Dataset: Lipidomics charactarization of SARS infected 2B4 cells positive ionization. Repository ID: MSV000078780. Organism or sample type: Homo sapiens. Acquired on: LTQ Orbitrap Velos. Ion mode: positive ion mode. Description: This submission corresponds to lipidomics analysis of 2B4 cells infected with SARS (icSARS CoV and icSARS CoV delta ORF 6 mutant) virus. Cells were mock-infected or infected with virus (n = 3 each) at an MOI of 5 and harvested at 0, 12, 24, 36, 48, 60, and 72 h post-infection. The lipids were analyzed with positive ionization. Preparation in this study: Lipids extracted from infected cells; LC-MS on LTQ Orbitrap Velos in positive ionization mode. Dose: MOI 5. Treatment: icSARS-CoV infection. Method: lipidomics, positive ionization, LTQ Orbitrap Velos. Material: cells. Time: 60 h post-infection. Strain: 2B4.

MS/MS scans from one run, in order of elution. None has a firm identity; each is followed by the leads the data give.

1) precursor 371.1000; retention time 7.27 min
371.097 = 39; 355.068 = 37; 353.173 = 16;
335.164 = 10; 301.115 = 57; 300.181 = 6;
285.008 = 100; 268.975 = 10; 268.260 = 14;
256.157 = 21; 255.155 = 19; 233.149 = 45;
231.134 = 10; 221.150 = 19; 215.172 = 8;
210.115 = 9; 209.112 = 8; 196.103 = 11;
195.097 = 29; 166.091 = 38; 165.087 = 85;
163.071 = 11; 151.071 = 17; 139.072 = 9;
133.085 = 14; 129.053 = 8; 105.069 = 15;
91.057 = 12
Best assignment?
Small ions: 133.085 C6H13O3+, 105.069 C8H9+. Formula: undetermined. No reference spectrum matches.

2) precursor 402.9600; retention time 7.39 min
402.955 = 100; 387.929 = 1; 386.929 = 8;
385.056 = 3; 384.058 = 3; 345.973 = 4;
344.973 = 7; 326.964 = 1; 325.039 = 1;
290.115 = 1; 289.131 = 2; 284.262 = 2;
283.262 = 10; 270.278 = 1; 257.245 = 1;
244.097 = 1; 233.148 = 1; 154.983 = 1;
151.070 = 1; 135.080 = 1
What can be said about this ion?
Likely inorganic or metal-containing ion. A better scan would help confirm this.

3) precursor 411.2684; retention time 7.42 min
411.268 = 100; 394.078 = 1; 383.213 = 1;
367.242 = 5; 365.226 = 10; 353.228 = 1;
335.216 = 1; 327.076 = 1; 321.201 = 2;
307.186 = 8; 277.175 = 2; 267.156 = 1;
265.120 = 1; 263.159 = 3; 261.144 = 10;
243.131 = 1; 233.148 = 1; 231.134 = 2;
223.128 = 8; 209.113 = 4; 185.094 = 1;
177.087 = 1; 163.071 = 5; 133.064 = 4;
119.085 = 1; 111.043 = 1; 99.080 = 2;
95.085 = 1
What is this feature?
Neutral losses: C2H6O to 365.226. Small ions: 119.085 C9H11+, 111.043 C6H7O2+, 99.080 C6H11O+, 95.085 C7H11+. Tentative formulas, best first: C21H40NaO6+, score 0.08. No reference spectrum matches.

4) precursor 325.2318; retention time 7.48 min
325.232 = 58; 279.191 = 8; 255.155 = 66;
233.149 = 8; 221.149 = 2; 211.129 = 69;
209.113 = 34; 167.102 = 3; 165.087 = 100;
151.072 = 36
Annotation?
Formula: undetermined. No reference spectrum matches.

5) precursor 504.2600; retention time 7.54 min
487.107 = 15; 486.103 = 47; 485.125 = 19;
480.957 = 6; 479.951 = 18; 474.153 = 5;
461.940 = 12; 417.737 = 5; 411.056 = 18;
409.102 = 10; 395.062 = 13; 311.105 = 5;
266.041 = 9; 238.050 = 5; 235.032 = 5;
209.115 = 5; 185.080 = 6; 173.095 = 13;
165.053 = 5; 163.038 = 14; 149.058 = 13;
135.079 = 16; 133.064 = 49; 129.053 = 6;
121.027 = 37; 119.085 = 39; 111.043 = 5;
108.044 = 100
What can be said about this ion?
Small ions: 119.085 C9H11+, 111.043 C6H7O2+, 108.044 C6H6NO+. Formula: undetermined. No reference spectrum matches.

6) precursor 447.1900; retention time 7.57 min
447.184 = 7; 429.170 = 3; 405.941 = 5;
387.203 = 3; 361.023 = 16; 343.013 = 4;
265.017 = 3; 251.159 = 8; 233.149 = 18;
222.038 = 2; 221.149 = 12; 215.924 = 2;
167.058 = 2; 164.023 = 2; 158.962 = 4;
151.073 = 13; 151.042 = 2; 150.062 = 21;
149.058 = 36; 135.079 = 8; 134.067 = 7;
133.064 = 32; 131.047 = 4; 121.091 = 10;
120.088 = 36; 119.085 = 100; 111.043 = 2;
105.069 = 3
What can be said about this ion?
Small ions: 135.079 C9H11O+, 119.085 C9H11+. Formula: undetermined. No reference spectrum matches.

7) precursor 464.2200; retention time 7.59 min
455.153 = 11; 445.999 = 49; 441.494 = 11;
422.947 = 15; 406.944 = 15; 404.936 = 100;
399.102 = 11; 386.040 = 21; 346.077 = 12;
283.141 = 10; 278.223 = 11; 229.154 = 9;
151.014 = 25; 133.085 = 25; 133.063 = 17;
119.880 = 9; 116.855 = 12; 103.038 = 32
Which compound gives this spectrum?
Small ions: 133.085 C6H13O3+, 103.038 C4H7O3+. Possible markers: 133.085 (polyethylene glycol unit). Formula: undetermined. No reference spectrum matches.

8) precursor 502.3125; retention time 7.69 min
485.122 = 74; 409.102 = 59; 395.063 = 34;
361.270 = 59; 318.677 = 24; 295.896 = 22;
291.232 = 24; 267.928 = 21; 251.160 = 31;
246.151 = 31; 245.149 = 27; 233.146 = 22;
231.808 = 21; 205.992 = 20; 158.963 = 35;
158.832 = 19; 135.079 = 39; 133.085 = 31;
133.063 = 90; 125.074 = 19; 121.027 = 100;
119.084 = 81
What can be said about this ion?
Best ion formula, uncertain: C29H44NO6+.

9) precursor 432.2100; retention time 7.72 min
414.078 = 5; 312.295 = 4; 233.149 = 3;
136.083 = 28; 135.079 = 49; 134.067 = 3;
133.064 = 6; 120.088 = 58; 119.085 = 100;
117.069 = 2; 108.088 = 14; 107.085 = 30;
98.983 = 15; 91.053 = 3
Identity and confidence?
Small ions: 135.079 C9H11O+, 119.085 C9H11+, 107.085 C8H11+. Formula: undetermined. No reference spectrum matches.

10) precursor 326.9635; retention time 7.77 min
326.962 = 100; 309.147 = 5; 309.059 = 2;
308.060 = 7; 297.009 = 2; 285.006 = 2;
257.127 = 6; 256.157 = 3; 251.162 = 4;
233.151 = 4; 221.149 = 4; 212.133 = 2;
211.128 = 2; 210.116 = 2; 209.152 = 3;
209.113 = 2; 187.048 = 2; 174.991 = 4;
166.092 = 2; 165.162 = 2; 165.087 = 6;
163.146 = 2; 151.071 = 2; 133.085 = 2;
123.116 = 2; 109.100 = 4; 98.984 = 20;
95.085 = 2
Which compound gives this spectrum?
Small ions: 123.116 C9H15+, 109.100 C8H13+, 95.085 C7H11+. Formula: undetermined. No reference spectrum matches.

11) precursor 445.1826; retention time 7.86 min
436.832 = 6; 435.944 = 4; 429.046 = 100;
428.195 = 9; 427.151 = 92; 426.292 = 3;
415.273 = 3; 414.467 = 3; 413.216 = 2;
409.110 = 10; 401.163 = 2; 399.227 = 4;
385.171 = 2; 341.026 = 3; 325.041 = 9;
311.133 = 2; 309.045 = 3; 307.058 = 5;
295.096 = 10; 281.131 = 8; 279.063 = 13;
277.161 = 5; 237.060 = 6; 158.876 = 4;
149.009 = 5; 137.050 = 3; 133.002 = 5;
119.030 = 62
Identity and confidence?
The ion is C24H29O8+. A better scan would help confirm this. Some main peaks are unassigned, so the spectrum may be mixed.

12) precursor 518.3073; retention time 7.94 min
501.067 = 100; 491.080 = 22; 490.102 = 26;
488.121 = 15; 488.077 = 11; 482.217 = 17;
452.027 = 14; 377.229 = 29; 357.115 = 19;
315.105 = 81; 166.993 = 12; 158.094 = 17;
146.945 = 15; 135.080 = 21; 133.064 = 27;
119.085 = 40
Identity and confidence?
Small ions: 135.080 C9H11O+, 119.085 C9H11+. Formula: undetermined. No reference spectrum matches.

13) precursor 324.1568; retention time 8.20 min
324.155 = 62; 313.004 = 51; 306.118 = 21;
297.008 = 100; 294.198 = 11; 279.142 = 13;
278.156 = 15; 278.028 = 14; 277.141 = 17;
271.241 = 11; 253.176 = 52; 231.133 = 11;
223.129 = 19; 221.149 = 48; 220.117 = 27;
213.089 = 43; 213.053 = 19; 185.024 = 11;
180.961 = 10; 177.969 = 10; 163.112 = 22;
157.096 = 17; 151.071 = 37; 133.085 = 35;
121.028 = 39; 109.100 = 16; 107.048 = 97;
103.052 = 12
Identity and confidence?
Best ion formula, uncertain: C20H22NO3+. A better scan would help confirm this.

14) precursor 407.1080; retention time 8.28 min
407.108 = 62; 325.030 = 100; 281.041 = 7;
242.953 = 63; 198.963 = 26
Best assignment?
Tentative formulas, best first: C15H23N2O9S+, score 0.18; C17H20N4O6P+, score 0.17. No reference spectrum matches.

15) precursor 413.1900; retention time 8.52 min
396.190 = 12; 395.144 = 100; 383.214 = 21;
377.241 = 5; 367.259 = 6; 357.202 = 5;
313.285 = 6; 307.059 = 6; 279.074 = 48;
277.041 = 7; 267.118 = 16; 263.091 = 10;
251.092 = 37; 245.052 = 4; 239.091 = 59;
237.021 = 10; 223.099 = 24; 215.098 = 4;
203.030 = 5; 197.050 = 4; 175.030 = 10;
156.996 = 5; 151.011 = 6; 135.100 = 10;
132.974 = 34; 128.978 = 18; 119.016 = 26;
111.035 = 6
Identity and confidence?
Best ion formula, uncertain: C22H30NaO6+.

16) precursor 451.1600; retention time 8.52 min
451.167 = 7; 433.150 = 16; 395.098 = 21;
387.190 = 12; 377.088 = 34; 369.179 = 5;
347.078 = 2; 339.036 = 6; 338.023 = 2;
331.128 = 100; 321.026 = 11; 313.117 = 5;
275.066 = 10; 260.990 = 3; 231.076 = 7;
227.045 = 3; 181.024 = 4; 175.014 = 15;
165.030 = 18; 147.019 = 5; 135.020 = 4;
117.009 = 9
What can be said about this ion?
Neutral losses: H2O to 433.150, C4H8 to 395.098. Tentative formulas, best first: C19H33O8P2+, score 0.59. The first would be C19H32O8P2 as [M+H]+. If C19H33O8P2+: assigned ions: 433.150 C19H31O7P2+, 395.098 C15H25O8P2+, 377.088 C15H23O7P2+, 369.179 C19H30O5P+, 339.036 C11H17O8P2+, 321.026 C11H15O7P2+, 313.117 C15H22O5P+, 231.076 C10H16O4P+, 175.014 C6H8O4P+, 165.030 C5H10O4P+, 147.019 C5H8O3P+. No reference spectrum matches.

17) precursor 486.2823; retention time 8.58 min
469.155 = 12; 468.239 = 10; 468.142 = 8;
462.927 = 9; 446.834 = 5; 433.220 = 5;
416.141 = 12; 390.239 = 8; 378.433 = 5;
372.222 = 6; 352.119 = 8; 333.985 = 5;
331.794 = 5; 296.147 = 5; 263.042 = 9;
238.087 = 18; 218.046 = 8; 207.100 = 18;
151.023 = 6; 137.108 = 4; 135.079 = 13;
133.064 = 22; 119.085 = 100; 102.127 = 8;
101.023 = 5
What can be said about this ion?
Small ions: 135.079 C9H11O+, 119.085 C9H11+, 102.127 C6H16N+. Formula: undetermined. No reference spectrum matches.

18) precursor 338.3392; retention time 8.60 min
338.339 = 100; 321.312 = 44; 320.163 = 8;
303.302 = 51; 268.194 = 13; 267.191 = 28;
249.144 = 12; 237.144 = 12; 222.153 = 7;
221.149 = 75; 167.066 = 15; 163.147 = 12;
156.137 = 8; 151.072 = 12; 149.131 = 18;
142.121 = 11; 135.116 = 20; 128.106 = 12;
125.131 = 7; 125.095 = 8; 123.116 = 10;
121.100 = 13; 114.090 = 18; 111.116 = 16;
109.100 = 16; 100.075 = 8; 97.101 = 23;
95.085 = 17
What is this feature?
The ion is C22H44NO+.
Fragment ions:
95.085 C7H11+
97.101 C7H13+
100.075 C5H10NO+
109.100 C8H13+
111.116 C8H15+
114.090 C6H12NO+
121.100 C9H13+
123.116 C9H15+
125.095 C8H13O+
125.131 C9H17+
128.106 C7H14NO+
135.116 C10H15+
142.121 C8H16NO+
149.131 C11H17+
156.137 C9H18NO+
163.147 C12H19+
303.302 C22H39+ (H2O + NH3 lost)
321.312 C22H41O+ (NH3 lost)
338.339 C22H44NO+ precursor

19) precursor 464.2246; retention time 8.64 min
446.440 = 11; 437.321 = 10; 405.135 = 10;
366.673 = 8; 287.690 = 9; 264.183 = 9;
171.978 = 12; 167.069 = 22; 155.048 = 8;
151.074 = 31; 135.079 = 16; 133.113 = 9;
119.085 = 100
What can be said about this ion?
Best ion formula, uncertain: C24H34NO8+.
Fragment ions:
119.085 C9H11+
135.079 C9H11O+
151.074 C9H11O2+
155.048 C11H7O+
167.069 C9H11O3+
